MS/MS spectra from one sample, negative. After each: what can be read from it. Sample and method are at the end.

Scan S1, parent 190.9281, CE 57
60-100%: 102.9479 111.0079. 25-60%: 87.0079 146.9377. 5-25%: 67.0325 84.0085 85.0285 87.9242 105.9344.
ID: Reads as inorganic or metal-containing ion. Retention time: 2.0 min.

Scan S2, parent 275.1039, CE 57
60-100%: 127.0508 [C5H7N2O2- (C9H8O2 lost)] 275.1031 [C14H15N2O4- precursor]. 25-60%: 80.9643. 5-25%: 114.1359 147.0441 [C9H7O2- (C5H8N2O2 lost)] 187.1625 215.1137.
ID: Ion formula probably C14H15N2O4-. A better scan would help confirm this. Retention time: 1.9 min.

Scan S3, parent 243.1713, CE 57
60-100%: 243.1714 [C12H23N2O3- precursor]. 5-25%: 130.0866 [C6H12NO2- (C6H11NO lost)] 199.1813 [C11H23N2O- (CO2 lost)]. 0-5%: 67.0710 70.9049 129.1029 [C6H13N2O- (C6H10O2 lost)] 183.9847.
ID: Likely formula C12H24N2O3 ([M-H]-, ion C12H23N2O3-). Retention time: 2.1 min.
Structure candidates for C12H24N2O3 [M-H]-, most likely first: Leucylleucine, CC(C)CC(N)C(=O)NC(CC(C)C)C(=O)O, p=0.30 | H-Leu-Ile-OH, CCC(C)C(NC(=O)C(N)CC(C)C)C(=O)O, p=0.13 | H-Ile-Leu-OH, CCC(C)C(N)C(=O)NC(CC(C)C)C(=O)O, p=0.05 | Isoleucylisoleucine, CCC(C)C(N)C(=O)NC(C(=O)O)C(C)CC, p=0.04 | none of these, p=0.48

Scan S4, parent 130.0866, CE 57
60-100%: 130.0867 [C6H12NO2- precursor]. 5-25%: 69.0351 [C4H5O- (C2H7NO lost)] 87.9802 88.0392 [C3H6NO2- (C3H6 lost)].
ID: Likely formula C6H13NO2 ([M-H]-, ion C6H12NO2-). Retention time: 1.8 min.

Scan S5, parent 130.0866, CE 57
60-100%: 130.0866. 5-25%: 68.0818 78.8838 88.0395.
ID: Ion formula probably C6H12NO2-. Retention time: 1.9 min.

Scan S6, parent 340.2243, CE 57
60-100%: 340.2230 [C17H30N3O4- precursor]. 25-60%: 130.0865 [C6H12NO2-]. 5-25%: 183.1507 [C10H19N2O- (C7H11NO3 lost)] 253.2249 [C15H29N2O- (C2HNO3 lost)].
ID: Tentatively diprotin A, CCC(C)C(N)C(=O)N1CCCC1C(=O)NC(C(=O)O)C(C)CC or a related isomer (C17H31N3O4, [M-H]-). Retention time: 2.0 min.
Structure candidates for C17H31N3O4 [M-H]-, most likely first: diprotin A, CCC(C)C(N)C(=O)N1CCCC1C(=O)NC(C(=O)O)C(C)CC, p=0.40 | none of these, p=0.60

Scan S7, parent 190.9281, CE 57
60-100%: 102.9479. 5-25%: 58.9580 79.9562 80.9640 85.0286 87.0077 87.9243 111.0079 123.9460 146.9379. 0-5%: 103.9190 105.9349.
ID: Reads as inorganic or metal-containing ion. Retention time: 1.8 min.

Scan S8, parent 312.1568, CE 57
60-100%: 134.0464 [C4H8NO4- (C10H14N2O lost)]. 25-60%: 312.1576 [C14H22N3O5- precursor]. 5-25%: 88.0396 [C3H6NO2-] 107.0354 [C3H7O4-] 223.1083 [C11H15N2O3- (C3H7NO2 lost)] 266.0889.
ID: Likely formula C14H23N3O5 ([M-H]-, ion C14H22N3O5-). A better scan would help confirm this. The spectrum may be mixed. Retention time: 1.8 min.
Structure candidates for C14H23N3O5 [M-H]-, most likely first: CCC(C)C(NC(=O)C1CCC(=O)N1)C(=O)NC(C)C(=O)O (in silico), p=0.09 | CC(C)CC(NC(=O)C1CCC(=O)N1)C(=O)NC(C)C(=O)O (in silico), p=0.04 | none of these, p=0.87

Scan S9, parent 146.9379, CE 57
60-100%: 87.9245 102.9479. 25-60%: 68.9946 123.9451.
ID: Reads as iron adduct ion (FeC2H3O4-). Retention time: 2.0 min.

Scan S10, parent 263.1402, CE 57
60-100%: 263.1404 [C14H19N2O3- precursor]. 5-25%: 116.0708 [C5H10NO2- (C9H9NO lost)] 127.0870 [C6H11N2O- (C8H8O2 lost)] 129.0560 [C6H9O3- (C8H10N2 lost)] 225.1874. 0-5%: 122.8576.
ID: Likely Phenylalanylvaline, CC(C)C(NC(=O)C(N)Cc1ccccc1)C(=O)O or a close isomer (C14H20N2O3, [M-H]-). A better scan would help confirm this. Retention time: 2.0 min.
Structure candidates for C14H20N2O3 [M-H]-, most likely first: Phenylalanylvaline, CC(C)C(NC(=O)C(N)Cc1ccccc1)C(=O)O, p=0.72 | none of these, p=0.28

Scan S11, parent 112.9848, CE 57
60-100%: 68.9949 [CF3- (CO2 lost)]. 0-5%: 112.9846 [C2F3O2- precursor].
ID: Likely Trifluoroacetic acid, O=C(O)C(F)(F)F (C2HF3O2, [M-H]-). A better scan would help confirm this. Retention time: 1.9 min.
Structure candidates for C2HF3O2 [M-H]-, most likely first: Trifluoroacetic acid, O=C(O)C(F)(F)F, p=0.77 | none of these, p=0.23

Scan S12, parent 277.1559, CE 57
60-100%: 277.1558 [C15H21N2O3- precursor]. 5-25%: 79.9563 130.0867 [C6H12NO2- (C9H9NO lost)] 141.1026 [C7H13N2O- (C8H8O2 lost)]. 0-5%: 91.0542 [C7H7- (C8H14N2O3 lost)] 99.1333 182.8454.
ID: Tentatively H-Phe-Leu-OH, CC(C)CC(NC(=O)C(N)Cc1ccccc1)C(=O)O or a related isomer (C15H22N2O3, [M-H]-). Retention time: 1.9 min.
Structure candidates for C15H22N2O3 [M-H]-, most likely first: H-Phe-Leu-OH, CC(C)CC(NC(=O)C(N)Cc1ccccc1)C(=O)O, p=0.17 | Phenylalanylisoleucine, CCC(C)C(NC(=O)C(N)Cc1ccccc1)C(=O)O, p=0.12 | none of these, p=0.71

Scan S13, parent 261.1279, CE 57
60-100%: 261.1276 [C11H21N2O3S- precursor]. 5-25%: 80.9643 [HO3S- (C11H20N2 lost)] 82.0287 [C4H4NO- (C7H17NO2S lost)] 130.0869 [C6H12NO2- (C5H9NOS lost)] 167.0819 [C8H11N2O2- (C3H10OS lost)]. 0-5%: 211.0719 217.0822 221.7838.
ID: Ion formula probably C11H21N2O3S-. Retention time: 2.1 min.
Structure candidates for C11H22N2O3S [M-H]-, most likely first: methionylisoleucine, CCC(C)C(NC(=O)C(N)CCSC)C(=O)O, p=0.15 | Met-Leu, CSCCC(N)C(=O)NC(CC(C)C)C(=O)O, p=0.07 | none of these, p=0.78

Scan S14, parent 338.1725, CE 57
60-100%: 130.0867 [C6H12NO2-] 338.1728 [C16H24N3O5- precursor]. 5-25%: 93.9680 114.0555 [C5H8NO2-] 133.0496 [C5H9O4-] 163.7975 278.8619.
ID: Likely formula C16H25N3O5 ([M-H]-, ion C16H24N3O5-). A better scan would help confirm this. Retention time: 1.8 min.
Structure candidates for C16H25N3O5 [M-H]-, most likely first: CCC(C)C(NC(=O)C1CCCN1C(=O)C1CCC(=O)N1)C(=O)O (in silico), p=0.06 | CC(C)CC(NC(=O)C1CCCN1C(=O)C1CCC(=O)N1)C(=O)O (in silico), p=0.04 | none of these, p=0.90

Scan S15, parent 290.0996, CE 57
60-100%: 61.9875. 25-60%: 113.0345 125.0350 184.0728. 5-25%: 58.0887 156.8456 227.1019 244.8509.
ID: Tentative formulas, best first: C10H16N3O7-, score 0.25. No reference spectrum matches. Retention time: 1.9 min.

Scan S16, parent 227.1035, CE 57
60-100%: 183.1134 [C9H15N2O2- (CO2 lost)] 227.1033 [C10H15N2O4- precursor]. 25-60%: 80.9644 82.0287 [C4H4NO- (C6H11NO3 lost)] 146.9037. 5-25%: 82.9601 127.0873 [C6H11N2O- (C4H4O3 lost)] 144.9090. 0-5%: 104.9354 214.1864.
ID: Tentatively Pyroglutamylvaline, CC(C)C(NC(=O)C1CCC(=O)N1)C(=O)O or a related isomer (C10H16N2O4, [M-H]-). Retention time: 2.0 min.
Structure candidates for C10H16N2O4 [M-H]-, most likely first: Pyroglutamylvaline, CC(C)C(NC(=O)C1CCC(=O)N1)C(=O)O, p=0.61 | CC(C)C(N)C(=O)N1C(=O)CCC1C(=O)O, p=0.03 | 2-[(5-oxopyrrolidine-2-carbonyl)amino]pentanoic acid, CCCC(NC(=O)C1CCC(=O)N1)C(=O)O, p=0.03 | none of these, p=0.33

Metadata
MS platform: Thermo Q Exactive HF hybrid Orbitrap
Dose: 20 µM
Material: bacterial growth medium
Run type: medium control
Medium: Brain Heart Infusion
This injection: factor: Ethambutol; chromatography: HILIC; ACQUITY UPLC BEH Amide (150 x 2.1mm,1.7um)
Study: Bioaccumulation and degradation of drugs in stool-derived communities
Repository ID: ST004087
